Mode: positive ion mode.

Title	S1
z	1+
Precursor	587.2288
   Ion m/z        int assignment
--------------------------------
   85.0766          8  C4H9N2+
  109.0651          4   C7H9O+
  128.1183          6 C6H14N3+
  296.7365          4
  430.8776          3
  455.2224         13
  482.2090          4 C29H28N3O4+
  483.2176         14
  496.1942          6 C34H26NO3+
  511.2136         23 C33H27N4O2+
  527.0383          6
  527.2083         10 C33H27N4O3+
  587.2285        100 precursor
END
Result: Ion formula probably C35H31N4O5+. A better scan would help confirm this. Estimated probability 0.73. Elutes at 683 s.
Structure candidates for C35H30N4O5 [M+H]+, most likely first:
  C=CC1=C(C)c2cc3[nH]c(c(C=CC(=O)O)c3C)c3c4nc(cc5[nH]c(cc1n2)c(C)c5C=C)C(C)=C4C(=O)C3C(=O)OC: 27%
  something else: 73%

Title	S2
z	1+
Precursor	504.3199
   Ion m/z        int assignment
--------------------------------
   85.1018         15   C6H13+
   89.0603         96  C4H9O2+
  133.0860         60 C6H13O3+
  151.0968          4 C6H15O4+
  177.1123         12 C8H17O4+
  239.1488         32 C10H23O6+
  257.2474          7
  407.3368        100 C22H47O6+
END
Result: Likely C12-alkyl-5-ethoxy-sulfate, CCCCCCCCCCCCOCCOCCOCCOCCOCCOS(=O)(=O)O or a close isomer (C22H46O9S, [M+NH4]+). Likely class: Organic sulfuric acids and derivatives. Estimated probability 0.74. Elutes at 686 s.
Structure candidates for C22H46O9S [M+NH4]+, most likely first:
  C12-alkyl-5-ethoxy-sulfate, CCCCCCCCCCCCOCCOCCOCCOCCOCCOS(=O)(=O)O: 74%
  something else: 26%

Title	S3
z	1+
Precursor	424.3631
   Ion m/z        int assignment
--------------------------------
   85.1018         17   C6H13+
   89.0603        100
  133.0861         57
  151.0969          4 C6H15O4+
  177.1124          9
  239.1489         16 C10H23O6+
  257.2462          6
  407.3376         26 C22H47O6+
END
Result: Likely Laureth-5, CCCCCCCCCCCCOCCOCCOCCOCCOCCO or a close isomer (C22H46O6, [M+NH4]+). Likely class: Organooxygen compounds. Estimated probability 0.82. Elutes at 687 s.
Structure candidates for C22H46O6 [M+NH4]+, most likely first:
  Laureth-5, CCCCCCCCCCCCOCCOCCOCCOCCOCCO: 82%
  something else: 18%

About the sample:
Source given for the study: environmental samples
Acquired on: Q Exactive
Preparation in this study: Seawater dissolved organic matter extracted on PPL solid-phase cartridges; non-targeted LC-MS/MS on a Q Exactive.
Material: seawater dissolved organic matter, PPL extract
Extract: PPL solid-phase extraction
Setting: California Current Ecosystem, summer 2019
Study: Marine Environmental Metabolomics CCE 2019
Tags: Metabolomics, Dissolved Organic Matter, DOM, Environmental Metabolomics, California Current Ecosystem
